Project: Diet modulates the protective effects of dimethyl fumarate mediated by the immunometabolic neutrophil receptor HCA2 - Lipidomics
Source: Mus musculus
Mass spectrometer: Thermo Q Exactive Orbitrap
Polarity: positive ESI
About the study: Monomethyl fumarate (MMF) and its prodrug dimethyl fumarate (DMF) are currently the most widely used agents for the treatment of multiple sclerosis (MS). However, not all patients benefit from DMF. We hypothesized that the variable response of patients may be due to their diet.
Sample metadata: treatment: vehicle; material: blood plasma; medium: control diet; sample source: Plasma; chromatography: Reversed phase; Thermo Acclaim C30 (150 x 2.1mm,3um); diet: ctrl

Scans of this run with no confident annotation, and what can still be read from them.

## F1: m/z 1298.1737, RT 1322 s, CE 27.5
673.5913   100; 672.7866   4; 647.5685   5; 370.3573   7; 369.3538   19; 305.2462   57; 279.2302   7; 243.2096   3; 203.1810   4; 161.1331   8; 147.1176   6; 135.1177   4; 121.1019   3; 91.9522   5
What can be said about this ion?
Composition C90H153O4+; not identified further. Another ion of the same compound would help confirm this. Some main peaks are unassigned, so the spectrum may be mixed.

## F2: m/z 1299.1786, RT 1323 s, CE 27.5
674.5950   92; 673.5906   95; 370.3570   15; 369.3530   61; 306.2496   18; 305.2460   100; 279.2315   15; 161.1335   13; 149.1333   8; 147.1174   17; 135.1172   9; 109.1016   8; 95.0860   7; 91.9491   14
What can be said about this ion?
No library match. No formula scored well. Small ions: 161.1335 C12H17+, 149.1333 C11H17+, 147.1174 C11H15+, 135.1172 C10H15+, 109.1016 C8H13+, 95.0860 C7H11+.

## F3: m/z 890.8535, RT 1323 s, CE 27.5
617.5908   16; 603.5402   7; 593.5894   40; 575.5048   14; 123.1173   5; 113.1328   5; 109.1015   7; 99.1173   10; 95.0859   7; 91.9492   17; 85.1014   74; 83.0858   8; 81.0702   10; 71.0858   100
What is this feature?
C57H112NO5+; most likely C57H108O5 as [M+NH4]+. No structure assigned. Likely class: Glycerolipids.
Peak assignments: 71.0858 = C5H11+; 81.0702 = C6H9+; 83.0858 = C6H11+; 85.1014 = C6H13+; 95.0859 = C7H11+; 99.1173 = C7H15+; 109.1015 = C8H13+; 113.1328 = C8H17+; 123.1173 = C9H15+; 593.5894 = C39H77O3+; 617.5908 = C41H77O3+

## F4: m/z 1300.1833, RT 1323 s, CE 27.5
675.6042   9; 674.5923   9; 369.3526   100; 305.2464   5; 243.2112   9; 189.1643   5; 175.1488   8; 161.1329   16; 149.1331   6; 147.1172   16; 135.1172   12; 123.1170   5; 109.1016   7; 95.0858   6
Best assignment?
Likely CCCCCCCCCCCCCCCCC(=O)OC1CCC2(C)C(=CCC3C2CCC2(C)C(C(C)CCCC(C)C)CCC32)C1 or a close isomer (C44H78O2, [2M+Na]+). Another ion of the same compound would help confirm this. The spectrum may be mixed.
Peak assignments: 95.0858 = C7H11+; 109.1016 = C8H13+; 123.1170 = C9H15+; 135.1172 = C10H15+; 147.1172 = C11H15+; 149.1331 = C11H17+; 161.1329 = C12H17+; 175.1488 = C13H19+; 189.1643 = C14H21+; 243.2112 = C18H27+

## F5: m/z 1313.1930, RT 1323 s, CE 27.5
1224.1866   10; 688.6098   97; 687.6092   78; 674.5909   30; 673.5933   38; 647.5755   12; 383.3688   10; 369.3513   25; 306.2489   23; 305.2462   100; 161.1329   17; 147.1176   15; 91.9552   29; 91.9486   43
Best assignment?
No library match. No formula scored well. Small ions: 161.1329 C12H17+, 147.1176 C11H15+.

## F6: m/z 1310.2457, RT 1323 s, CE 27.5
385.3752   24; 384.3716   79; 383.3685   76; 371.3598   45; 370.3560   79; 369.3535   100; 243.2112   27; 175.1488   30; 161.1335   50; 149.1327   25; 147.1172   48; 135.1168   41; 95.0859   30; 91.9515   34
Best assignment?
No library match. No formula scored well. Small ions: 161.1335 C12H17+, 149.1327 C11H17+, 147.1172 C11H15+, 135.1168 C10H15+, 95.0859 C7H11+.

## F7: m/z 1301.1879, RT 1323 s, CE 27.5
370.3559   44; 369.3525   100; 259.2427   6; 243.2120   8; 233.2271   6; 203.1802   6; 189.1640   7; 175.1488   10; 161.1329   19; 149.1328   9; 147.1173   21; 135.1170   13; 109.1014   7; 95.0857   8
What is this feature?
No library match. No formula scored well. Small ions: 161.1329 C12H17+, 149.1328 C11H17+, 147.1173 C11H15+, 135.1170 C10H15+, 109.1014 C8H13+, 95.0857 C7H11+. The spectrum may be mixed.

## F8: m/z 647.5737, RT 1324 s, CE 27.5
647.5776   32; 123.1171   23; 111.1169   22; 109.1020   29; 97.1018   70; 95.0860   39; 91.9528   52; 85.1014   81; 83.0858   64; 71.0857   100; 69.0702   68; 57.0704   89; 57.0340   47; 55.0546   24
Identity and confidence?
Tentatively Cholesteryl palmitate, CCCCCCCCCCCCCCCC(=O)OC1CCC2(C)C(=CCC3C2CCC2(C)C(C(C)CCCC(C)C)CCC32)C1 or a related isomer (C43H76O2, [M+Na]+).
Ranked candidates for C43H76O2 [M+Na]+: Cholesteryl palmitate, CCCCCCCCCCCCCCCC(=O)OC1CCC2(C)C(=CCC3C2CCC2(C)C(C(C)CCCC(C)C)CCC32)C1: 44%; CCCCCCCCCCCCCCCC(=O)OC=C(C)CCCC(C)C1CCC2C3CCC4CCCCC4(C)C3CCC12C: 14%; other: 42%
Peak assignments: 55.0546 = C4H7+; 57.0340 = C3H5O+; 57.0704 = C4H9+; 69.0702 = C5H9+; 71.0857 = C5H11+; 83.0858 = C6H11+; 85.1014 = C6H13+; 95.0860 = C7H11+; 97.1018 = C7H13+; 109.1020 = C8H13+; 111.1169 = C8H15+; 123.1171 = C9H15+; 647.5776 = precursor

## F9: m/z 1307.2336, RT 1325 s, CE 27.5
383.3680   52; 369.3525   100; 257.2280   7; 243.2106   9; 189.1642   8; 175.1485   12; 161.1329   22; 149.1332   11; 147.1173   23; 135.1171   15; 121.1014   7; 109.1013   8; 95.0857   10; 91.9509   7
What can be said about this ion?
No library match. No formula scored well. Small ions: 161.1329 C12H17+, 149.1332 C11H17+, 147.1173 C11H15+, 135.1171 C10H15+, 121.1014 C9H13+, 109.1013 C8H13+, 95.0857 C7H11+.

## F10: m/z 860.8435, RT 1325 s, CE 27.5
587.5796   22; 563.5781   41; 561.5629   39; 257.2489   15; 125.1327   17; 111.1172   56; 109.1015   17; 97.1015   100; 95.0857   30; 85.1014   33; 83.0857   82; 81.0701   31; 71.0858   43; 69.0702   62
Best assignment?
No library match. No formula scored well. Small ions: 125.1327 C9H17+, 111.1172 C8H15+, 109.1015 C8H13+, 97.1015 C7H13+, 95.0857 C7H11+, 85.1014 C6H13+, 83.0857 C6H11+, 81.0701 C6H9+, 71.0858 C5H11+, 69.0702 C5H9+.

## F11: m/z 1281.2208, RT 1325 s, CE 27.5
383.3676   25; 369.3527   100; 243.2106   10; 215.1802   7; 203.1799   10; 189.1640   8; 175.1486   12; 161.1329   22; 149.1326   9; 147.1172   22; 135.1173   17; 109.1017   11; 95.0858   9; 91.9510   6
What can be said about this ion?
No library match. No formula scored well. Small ions: 161.1329 C12H17+, 149.1326 C11H17+, 147.1172 C11H15+, 135.1173 C10H15+, 109.1017 C8H13+, 95.0858 C7H11+.

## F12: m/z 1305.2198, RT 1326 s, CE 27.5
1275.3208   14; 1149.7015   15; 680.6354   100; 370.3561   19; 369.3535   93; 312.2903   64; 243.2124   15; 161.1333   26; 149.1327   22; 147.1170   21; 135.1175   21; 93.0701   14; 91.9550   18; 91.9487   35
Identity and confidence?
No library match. No formula scored well. Small ions: 161.1333 C12H17+, 149.1327 C11H17+, 147.1170 C11H15+, 135.1175 C10H15+, 93.0701 C7H9+.

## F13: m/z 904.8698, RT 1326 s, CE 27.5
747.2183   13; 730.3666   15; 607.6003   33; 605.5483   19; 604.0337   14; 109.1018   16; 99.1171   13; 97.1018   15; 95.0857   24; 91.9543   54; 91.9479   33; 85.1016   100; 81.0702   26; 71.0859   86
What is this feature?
Tentative composition C58H114NO5+.
Peak assignments: 71.0859 = C5H11+; 81.0702 = C6H9+; 85.1016 = C6H13+; 95.0857 = C7H11+; 97.1018 = C7H13+; 99.1171 = C7H15+; 109.1018 = C8H13+; 605.5483 = C39H73O4+; 607.6003 = C40H79O3+

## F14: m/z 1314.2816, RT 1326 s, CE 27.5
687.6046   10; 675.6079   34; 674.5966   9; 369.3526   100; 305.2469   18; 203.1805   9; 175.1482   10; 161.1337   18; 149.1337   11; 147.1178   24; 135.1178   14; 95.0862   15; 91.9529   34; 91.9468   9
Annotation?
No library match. No formula scored well. Small ions: 161.1337 C12H17+, 149.1337 C11H17+, 147.1178 C11H15+, 135.1178 C10H15+, 95.0862 C7H11+. The spectrum may be mixed.

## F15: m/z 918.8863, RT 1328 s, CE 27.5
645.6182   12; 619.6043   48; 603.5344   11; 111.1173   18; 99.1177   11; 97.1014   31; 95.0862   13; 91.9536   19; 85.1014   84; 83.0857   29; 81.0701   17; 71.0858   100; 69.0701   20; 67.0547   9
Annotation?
Tentative composition C59H116NO5+.
Peak assignments: 67.0547 = C5H7+; 69.0701 = C5H9+; 71.0858 = C5H11+; 81.0701 = C6H9+; 83.0857 = C6H11+; 85.1014 = C6H13+; 95.0862 = C7H11+; 97.1014 = C7H13+; 99.1177 = C7H15+; 111.1173 = C8H15+; 619.6043 = C41H79O3+; 645.6182 = C43H81O3+

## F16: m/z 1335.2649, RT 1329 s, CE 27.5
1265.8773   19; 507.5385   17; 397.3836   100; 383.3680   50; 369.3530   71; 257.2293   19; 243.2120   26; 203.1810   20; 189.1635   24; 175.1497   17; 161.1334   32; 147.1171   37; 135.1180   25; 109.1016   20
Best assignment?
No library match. No formula scored well. Small ions: 161.1334 C12H17+, 147.1171 C11H15+, 135.1180 C10H15+, 109.1016 C8H13+.

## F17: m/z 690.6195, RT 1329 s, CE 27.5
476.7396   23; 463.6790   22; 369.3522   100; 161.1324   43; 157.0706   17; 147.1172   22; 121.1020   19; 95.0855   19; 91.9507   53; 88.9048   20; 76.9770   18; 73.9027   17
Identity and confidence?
Likely the lipid CE 20:4 (C47H76O2, [M+NH4]+).
Peak assignments: 95.0855 = C7H11+; 121.1020 = C9H13+; 147.1172 = C11H15+; 161.1324 = C12H17+; 369.3522 = C27H45+

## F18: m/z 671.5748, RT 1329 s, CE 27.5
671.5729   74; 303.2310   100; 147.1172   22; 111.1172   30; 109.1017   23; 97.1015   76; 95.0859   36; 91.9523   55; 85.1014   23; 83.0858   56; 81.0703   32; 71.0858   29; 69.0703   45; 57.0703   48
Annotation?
A weak lead: CE 18:2, C45H76O2, [M+Na]+.
Peak assignments: 57.0703 = C4H9+; 69.0703 = C5H9+; 71.0858 = C5H11+; 81.0703 = C6H9+; 83.0858 = C6H11+; 85.1014 = C6H13+; 95.0859 = C7H11+; 97.1015 = C7H13+; 109.1017 = C8H13+; 111.1172 = C8H15+; 147.1172 = C11H15+; 671.5729 = precursor

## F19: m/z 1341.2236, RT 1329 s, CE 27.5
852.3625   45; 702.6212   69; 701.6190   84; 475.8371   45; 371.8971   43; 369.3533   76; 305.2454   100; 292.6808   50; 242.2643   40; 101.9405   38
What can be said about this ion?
Tentative composition C90H159NNaO4+. Another ion of the same compound would help confirm this. Some main peaks are unassigned, so the spectrum may be mixed.

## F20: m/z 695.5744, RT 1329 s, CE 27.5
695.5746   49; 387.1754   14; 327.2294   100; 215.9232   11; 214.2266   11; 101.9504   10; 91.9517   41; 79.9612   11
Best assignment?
Likely the lipid CE 20:4 (C47H76O2, [M+Na]+). This scan alone may not settle the call.
Peak assignments: 327.2294 = C20H32NaO2+; 695.5746 = precursor

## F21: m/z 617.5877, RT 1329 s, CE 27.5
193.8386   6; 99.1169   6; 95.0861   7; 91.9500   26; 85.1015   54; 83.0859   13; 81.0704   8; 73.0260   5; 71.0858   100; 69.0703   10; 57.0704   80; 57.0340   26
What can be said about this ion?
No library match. Ranked ion formulas (unconfirmed): C41H77O3+ (score 0.73, explains 82%). Under C41H77O3+: peaks explained: 99.1169 C7H15+, 95.0861 C7H11+, 85.1015 C6H13+, 83.0859 C6H11+, 81.0704 C6H9+, 71.0858 C5H11+, 69.0703 C5H9+, 57.0704 C4H9+, 57.0340 C3H5O+.

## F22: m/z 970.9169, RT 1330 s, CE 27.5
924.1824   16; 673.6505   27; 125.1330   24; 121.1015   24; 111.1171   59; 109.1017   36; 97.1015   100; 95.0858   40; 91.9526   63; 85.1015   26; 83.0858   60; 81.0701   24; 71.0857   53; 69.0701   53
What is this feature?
C63H120NO5+; most likely C63H116O5 as [M+NH4]+. No structure assigned.
Peak assignments: 69.0701 = C5H9+; 71.0857 = C5H11+; 81.0701 = C6H9+; 83.0858 = C6H11+; 85.1015 = C6H13+; 95.0858 = C7H11+; 97.1015 = C7H13+; 109.1017 = C8H13+; 111.1171 = C8H15+; 121.1015 = C9H13+; 125.1330 = C9H17+; 673.6505 = C45H85O3+

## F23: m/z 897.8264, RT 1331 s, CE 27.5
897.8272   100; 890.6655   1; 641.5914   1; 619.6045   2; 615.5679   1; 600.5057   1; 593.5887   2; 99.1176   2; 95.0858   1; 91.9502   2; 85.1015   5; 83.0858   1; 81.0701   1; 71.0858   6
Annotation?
Tentative composition C57H110NaO5+.
Peak assignments: 71.0858 = C5H11+; 81.0701 = C6H9+; 83.0858 = C6H11+; 85.1015 = C6H13+; 95.0858 = C7H11+; 99.1176 = C7H15+; 593.5887 = C39H77O3+; 615.5679 = C39H76NaO3+; 641.5914 = C41H78NaO3+; 897.8272 = precursor

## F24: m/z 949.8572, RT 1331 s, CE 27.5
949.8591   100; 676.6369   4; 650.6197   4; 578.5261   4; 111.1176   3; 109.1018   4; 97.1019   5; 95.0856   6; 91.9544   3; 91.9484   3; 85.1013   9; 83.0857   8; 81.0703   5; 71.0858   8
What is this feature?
Tentative composition C61H114NaO5+.
Peak assignments: 71.0858 = C5H11+; 81.0703 = C6H9+; 83.0857 = C6H11+; 85.1013 = C6H13+; 95.0856 = C7H11+; 97.1019 = C7H13+; 109.1018 = C8H13+; 111.1176 = C8H15+; 949.8591 = precursor

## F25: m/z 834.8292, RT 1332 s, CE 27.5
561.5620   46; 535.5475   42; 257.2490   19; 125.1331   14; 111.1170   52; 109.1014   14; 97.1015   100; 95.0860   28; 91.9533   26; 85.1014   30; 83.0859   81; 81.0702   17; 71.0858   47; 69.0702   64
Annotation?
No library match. No formula scored well. Small ions: 125.1331 C9H17+, 111.1170 C8H15+, 109.1014 C8H13+, 97.1015 C7H13+, 95.0860 C7H11+, 85.1014 C6H13+, 83.0859 C6H11+, 81.0702 C6H9+, 71.0858 C5H11+, 69.0702 C5H9+.

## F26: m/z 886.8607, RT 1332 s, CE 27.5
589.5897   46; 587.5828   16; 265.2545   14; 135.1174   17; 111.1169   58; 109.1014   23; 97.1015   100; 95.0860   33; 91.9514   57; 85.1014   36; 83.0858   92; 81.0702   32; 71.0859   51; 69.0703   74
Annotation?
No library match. No formula scored well. Small ions: 135.1174 C10H15+, 111.1169 C8H15+, 109.1014 C8H13+, 97.1015 C7H13+, 95.0860 C7H11+, 85.1014 C6H13+, 83.0858 C6H11+, 81.0702 C6H9+, 71.0859 C5H11+, 69.0703 C5H9+.

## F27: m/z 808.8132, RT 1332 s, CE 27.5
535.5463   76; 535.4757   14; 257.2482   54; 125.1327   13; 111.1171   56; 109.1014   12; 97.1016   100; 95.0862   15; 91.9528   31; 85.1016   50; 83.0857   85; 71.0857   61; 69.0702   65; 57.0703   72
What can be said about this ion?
C52H106NO4+; most likely C52H102O4 as [M+NH4]+. No structure assigned.
Ranked candidates for C52H102O4 [M+NH4]+: 2-hexadecanoyloxyicosyl hexadecanoate, CCCCCCCCCCCCCCCCCCC(COC(=O)CCCCCCCCCCCCCCC)OC(=O)CCCCCCCCCCCCCCC: 27%; CCCCCCCCC(CCCCCC)C(=O)OCCCCCCCCCC(C)CCCCCCCCCOC(=O)C(CCCCCC)CCCCCCCC: 6%; other: 67%
Peak assignments: 57.0703 = C4H9+; 69.0702 = C5H9+; 71.0857 = C5H11+; 83.0857 = C6H11+; 85.1016 = C6H13+; 95.0862 = C7H11+; 97.1016 = C7H13+; 109.1014 = C8H13+; 111.1171 = C8H15+; 125.1327 = C9H17+; 257.2482 = C16H33O2+; 535.5463 = C36H71O2+

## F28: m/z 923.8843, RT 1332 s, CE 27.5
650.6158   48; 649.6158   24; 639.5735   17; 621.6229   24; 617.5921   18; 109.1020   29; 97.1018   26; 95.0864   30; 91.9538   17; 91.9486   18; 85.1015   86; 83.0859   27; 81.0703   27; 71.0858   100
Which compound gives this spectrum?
Tentative composition C58H116NO6+. The spectrum may be mixed.

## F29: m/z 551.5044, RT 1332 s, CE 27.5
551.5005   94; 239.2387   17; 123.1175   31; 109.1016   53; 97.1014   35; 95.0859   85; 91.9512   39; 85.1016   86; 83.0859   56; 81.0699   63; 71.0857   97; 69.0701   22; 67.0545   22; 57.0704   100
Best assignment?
Tentative composition C35H67O4+.
Peak assignments: 57.0704 = C4H9+; 67.0545 = C5H7+; 69.0701 = C5H9+; 71.0857 = C5H11+; 81.0699 = C6H9+; 83.0859 = C6H11+; 85.1016 = C6H13+; 95.0859 = C7H11+; 97.1014 = C7H13+; 109.1016 = C8H13+; 123.1175 = C9H15+; 239.2387 = C16H31O+; 551.5005 = precursor
